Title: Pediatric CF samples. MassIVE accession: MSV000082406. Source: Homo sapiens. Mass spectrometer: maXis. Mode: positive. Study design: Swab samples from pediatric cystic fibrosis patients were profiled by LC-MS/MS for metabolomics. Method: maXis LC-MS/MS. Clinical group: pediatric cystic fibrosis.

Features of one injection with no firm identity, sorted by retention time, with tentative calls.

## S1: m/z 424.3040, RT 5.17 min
137.0946 10
143.0861 8 C11H11+
145.1007 24 C11H13+
147.1159 7 C11H15+
152.9919 8
157.1001 14 C12H13+
169.1015 7 C13H13+
183.1159 12 C14H15+
185.1303 7
197.1361 10
199.1495 7
201.1609 8
211.1484 15 C16H19+
225.1618 9
227.1403 11
235.1434 14
243.1389 9
245.1547 25
249.1674 8
253.1544 19
267.1739 8
271.1705 26
275.1779 7
285.1824 8
287.1989 8
297.1849 30
307.2428 10 C23H31+
311.1999 9 C21H27O2+
317.2246 14
325.2554 7
335.2366 49 C24H31O+ (loss of H11NO4)
336.2395 8
353.2464 100 C24H33O2+ (loss of H9NO3)
354.2478 31
371.2568 16 C24H35O3+ (loss of 2 H2O + NH3)
372.2602 7
Interpretation: [M+NH4]+ of C24H38O5; best candidate, uncertain: 7-Ketodeoxycholic acid, CC(CCC(=O)O)C1CCC2C3C(=O)CC4CC(O)CCC4(C)C3CC(O)C12C. Likely class: Steroids and steroid derivatives. Estimated probability 0.64.
Structure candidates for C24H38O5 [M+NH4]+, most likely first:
- 7-Ketodeoxycholic acid, CC(CCC(=O)O)C1CCC2C3C(=O)CC4CC(O)CCC4(C)C3CC(O)C12C, p=0.64
- not listed, p=0.36

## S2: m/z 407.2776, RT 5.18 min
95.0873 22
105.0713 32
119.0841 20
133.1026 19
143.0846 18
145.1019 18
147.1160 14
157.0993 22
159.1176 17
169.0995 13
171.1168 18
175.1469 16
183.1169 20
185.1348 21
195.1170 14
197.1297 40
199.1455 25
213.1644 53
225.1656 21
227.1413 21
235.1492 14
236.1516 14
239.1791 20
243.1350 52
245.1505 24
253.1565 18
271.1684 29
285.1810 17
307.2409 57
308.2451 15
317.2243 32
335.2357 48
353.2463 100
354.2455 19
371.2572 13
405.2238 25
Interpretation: Ion formula C24H39O5+; adduct and structure open. This ion alone may not settle the call.

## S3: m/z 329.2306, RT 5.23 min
81.0327 6 C5H5O+
81.0712 9
91.0580 12
95.0489 6 C6H7O+
95.0882 13
99.0466 6
105.0332 47 C7H5O+
105.0703 8 C8H9+
107.0485 8 C7H7O+
107.0852 5 C8H11+
109.0686 7
109.1008 23 C8H13+
111.0850 6
117.0687 5
123.0794 9 C8H11O+
133.1021 5
135.0751 5
137.0980 8
139.1137 8
147.1150 7
149.0601 100 C9H9O2+
157.1003 9 C12H13+
157.1192 7
163.1022 5
163.1460 5
173.1149 6
177.1249 5
191.0603 7
193.1222 10
211.1322 8 C12H19O3+
215.0188 10
245.0573 5
276.1988 10
293.2066 21
314.1404 5
321.1320 5
Interpretation: Tentative composition C18H33O5+. Estimated probability 0.83.
Structure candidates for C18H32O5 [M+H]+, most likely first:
- 12-(5-ethyloxolan-2-yl)-7,12-dihydroxydodec-9-enoic acid, CCC1CCC(C(O)CC=CCC(O)CCCCCC(=O)O)O1, p=0.04
- not listed, p=0.96

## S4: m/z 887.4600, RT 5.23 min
127.0430 5
143.0727 6
155.0723 9
196.1301 6
201.1718 6
306.1191 6
356.6690 6
369.2190 7
383.2148 5
393.7368 6
423.2333 6
426.2362 6
436.2748 6
454.2761 5
455.2193 100
456.2207 21
471.1928 9
489.1389 9
497.5998 5
502.3322 6
503.2671 5 C21H43O13+
504.3117 11
517.5919 6
527.6904 6
528.2304 6
530.2832 8
531.1148 5 C16H28NaO18+
531.2499 7
541.3176 6
554.1951 6
555.2704 9
585.2725 8
610.3646 5
642.2725 6
867.4520 5
868.5401 5
Interpretation: Tentative composition C42H72NaO18+.

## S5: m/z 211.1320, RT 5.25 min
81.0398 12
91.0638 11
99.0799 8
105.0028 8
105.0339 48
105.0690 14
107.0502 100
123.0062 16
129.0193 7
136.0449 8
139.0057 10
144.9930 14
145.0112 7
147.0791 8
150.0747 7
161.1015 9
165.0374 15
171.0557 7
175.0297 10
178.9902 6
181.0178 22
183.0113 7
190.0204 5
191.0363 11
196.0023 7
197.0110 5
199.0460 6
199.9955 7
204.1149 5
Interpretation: Tentative composition C12H19O3+.

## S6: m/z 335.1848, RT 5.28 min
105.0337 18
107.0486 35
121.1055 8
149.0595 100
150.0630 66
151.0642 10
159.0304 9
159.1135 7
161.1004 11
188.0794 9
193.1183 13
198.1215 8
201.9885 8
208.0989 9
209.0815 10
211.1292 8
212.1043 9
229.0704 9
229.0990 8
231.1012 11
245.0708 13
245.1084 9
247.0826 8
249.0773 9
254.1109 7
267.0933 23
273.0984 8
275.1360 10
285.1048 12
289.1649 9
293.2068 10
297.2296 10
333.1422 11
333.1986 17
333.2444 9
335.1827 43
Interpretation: Tentative composition C19H27O5+.

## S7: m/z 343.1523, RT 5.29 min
91.0540 4 C7H7+
93.0717 7
101.0610 4
105.0338 100 C7H5O+
105.0702 4 C8H9+
106.0349 17
107.0844 5 C8H11+
109.0960 4
119.0880 10
121.1016 10 C9H13+
129.0257 4
131.0837 5
133.0640 5 C9H9O+
137.0918 5
155.0606 5
155.1235 5
163.0733 28
164.0786 8
167.0930 5
193.1186 10
194.1535 5
211.0638 7
211.1356 8
213.0745 4 C10H13O5+
216.1007 4
217.0705 8
219.0925 5
229.0905 4
233.0814 4 C13H13O4+
266.0861 4
272.1362 5
274.9865 6
285.0603 7
293.2065 4
323.2234 4
328.1084 5
Interpretation: [M+H]+ of C20H22O5; a weak lead is Di(propylene glycol) dibenzoate, CC(COCC(C)OC(=O)c1ccccc1)OC(=O)c1ccccc1 or something close to it. Estimated probability 0.58.
Structure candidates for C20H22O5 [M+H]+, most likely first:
- Di(propylene glycol) dibenzoate, CC(COCC(C)OC(=O)c1ccccc1)OC(=O)c1ccccc1, p=0.42
- 2-(2-benzoyloxypropoxy)propyl benzoate, CC(COC(=O)c1ccccc1)OCC(C)OC(=O)c1ccccc1, p=0.06
- not listed, p=0.52

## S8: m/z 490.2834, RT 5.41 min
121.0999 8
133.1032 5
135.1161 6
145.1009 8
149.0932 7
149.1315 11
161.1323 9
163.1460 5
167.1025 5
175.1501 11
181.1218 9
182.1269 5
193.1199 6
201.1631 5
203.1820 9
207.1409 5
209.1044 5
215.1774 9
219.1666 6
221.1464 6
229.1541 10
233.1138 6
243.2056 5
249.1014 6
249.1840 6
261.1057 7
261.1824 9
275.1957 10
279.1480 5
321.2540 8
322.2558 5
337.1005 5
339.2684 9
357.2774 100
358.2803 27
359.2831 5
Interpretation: By mass alone: 161.1323 C12H17+, 145.1009 C11H13+, 135.1161 C10H15+.

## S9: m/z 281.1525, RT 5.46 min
91.0534 12 C7H7+
107.0497 28 C7H7O+
115.0539 16 C9H7+
116.0584 11
117.0682 31
123.0437 12 C7H7O2+
128.0588 16
128.1061 8
129.0701 22 C10H9+
131.0806 8
133.0655 24 C9H9O+
136.0869 7
143.0779 7
146.0748 11
152.0631 21
153.0680 16
155.0829 10
159.0835 13
165.0730 15
166.0715 13
167.0871 13
168.0664 7
177.0640 7
178.0771 17 C14H10+•
181.0638 26 C13H9O+
183.0793 24 C13H11O+ (loss of C6H10O)
193.0660 11
195.0841 8
197.0611 27
207.0804 20 C15H11O+ (loss of C4H10O)
210.0676 10
211.0746 100 C14H11O2+ (loss of C5H10)
212.0804 8
213.0913 8 C14H13O2+ (loss of C5H8)
220.0864 9
225.0894 19
Interpretation: Tentative composition C19H21O2+. Estimated probability 0.88.
Structure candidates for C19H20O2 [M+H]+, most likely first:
- 4-O-Methylhonokiol, C=CCc1ccc(O)c(-c2ccc(OC)c(CC=C)c2)c1, p=0.25
- not listed, p=0.75

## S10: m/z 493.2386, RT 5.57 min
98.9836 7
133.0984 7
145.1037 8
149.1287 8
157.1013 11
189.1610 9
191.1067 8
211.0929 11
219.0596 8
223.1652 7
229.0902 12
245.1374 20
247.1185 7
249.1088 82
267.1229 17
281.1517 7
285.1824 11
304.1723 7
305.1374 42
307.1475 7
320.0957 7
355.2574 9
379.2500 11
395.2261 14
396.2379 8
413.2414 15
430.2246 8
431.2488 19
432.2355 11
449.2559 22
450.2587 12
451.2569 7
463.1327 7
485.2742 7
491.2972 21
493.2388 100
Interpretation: By mass alone: 157.1013 C12H13+, 149.1287 C6H17N2O2+.

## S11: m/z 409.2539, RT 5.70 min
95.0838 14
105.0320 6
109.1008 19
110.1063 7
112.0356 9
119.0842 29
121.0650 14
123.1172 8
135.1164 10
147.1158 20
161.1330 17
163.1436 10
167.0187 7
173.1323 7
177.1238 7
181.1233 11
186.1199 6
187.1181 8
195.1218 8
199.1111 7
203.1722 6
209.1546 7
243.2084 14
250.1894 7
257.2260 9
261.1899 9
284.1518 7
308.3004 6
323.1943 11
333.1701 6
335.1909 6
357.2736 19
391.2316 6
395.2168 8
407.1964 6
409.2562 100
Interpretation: Ion formula C21H38NaO6+; adduct and structure open. This ion alone may not settle the call.

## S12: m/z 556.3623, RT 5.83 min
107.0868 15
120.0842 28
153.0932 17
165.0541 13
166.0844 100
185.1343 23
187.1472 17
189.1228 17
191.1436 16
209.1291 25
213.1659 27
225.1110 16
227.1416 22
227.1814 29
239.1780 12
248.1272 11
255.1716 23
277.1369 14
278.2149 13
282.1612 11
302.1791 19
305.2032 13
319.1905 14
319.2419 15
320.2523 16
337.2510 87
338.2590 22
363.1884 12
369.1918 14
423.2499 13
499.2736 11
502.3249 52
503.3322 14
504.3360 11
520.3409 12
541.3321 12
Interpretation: Ion formula C33H50NO6+; adduct and structure open.

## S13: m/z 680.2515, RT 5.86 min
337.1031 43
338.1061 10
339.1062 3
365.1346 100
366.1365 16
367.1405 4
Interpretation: Formula candidates: C30H43NNaO15+, score 0.17.

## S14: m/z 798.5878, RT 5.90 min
91.0597 3
139.0776 5
153.1296 4
155.0719 6
159.1121 3
209.1512 3
221.1432 3
243.1729 3
269.1399 3
337.2515 11 C24H33O+
338.2578 5
351.2125 4
353.1632 3
355.2614 43 C24H35O2+
356.2675 8
357.2808 9
373.2729 82 C24H37O3+
374.2770 32
375.2946 4
391.2850 100 C24H39O4+
392.2847 23
405.2264 3
407.2483 3
408.2431 5
408.3101 16 C24H42NO4+
409.2548 19
409.3218 3
410.2542 4
411.2418 6
413.2624 10
487.2606 4
566.2640 3
583.2493 4
795.4289 3
795.4961 3
796.6153 3
Interpretation: Tentative composition C48H80NO8+. This ion alone may not settle the call. Estimated probability 0.71.

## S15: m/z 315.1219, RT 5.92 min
77.0390 2
81.0350 3
81.0704 5 C6H9+
91.0532 3
93.0700 8 C7H9+
95.0872 3
105.0338 100 C7H5O+ benzoyl
106.0366 8
107.0850 3
111.0787 4
119.0715 2
123.1091 2
149.0593 73 C9H9O2+ (*CCOC(=O)c1ccccc1)
149.0911 3
150.0644 14
151.1113 3
193.1199 2
211.0816 3
261.1244 2
269.1385 2
299.1409 2
Interpretation: Likely Diethylene glycol dibenzoate, O=C(OCCOCCOC(=O)c1ccccc1)c1ccccc1 (C18H18O5, [M+H]+). Estimated probability 0.70.
Structure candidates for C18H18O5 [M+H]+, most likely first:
- Diethylene glycol dibenzoate, O=C(OCCOCCOC(=O)c1ccccc1)c1ccccc1, p=0.70
- not listed, p=0.30

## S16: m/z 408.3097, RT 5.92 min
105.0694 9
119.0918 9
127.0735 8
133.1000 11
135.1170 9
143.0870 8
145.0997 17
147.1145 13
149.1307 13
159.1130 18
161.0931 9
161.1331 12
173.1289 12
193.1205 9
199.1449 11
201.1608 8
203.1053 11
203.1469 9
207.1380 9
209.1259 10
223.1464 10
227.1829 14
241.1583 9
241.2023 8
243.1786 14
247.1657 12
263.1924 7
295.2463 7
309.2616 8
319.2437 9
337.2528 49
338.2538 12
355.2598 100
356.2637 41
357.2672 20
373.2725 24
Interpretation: C24H42NO4+; most likely C24H38O4 as [M+NH4]+. No structure assigned.
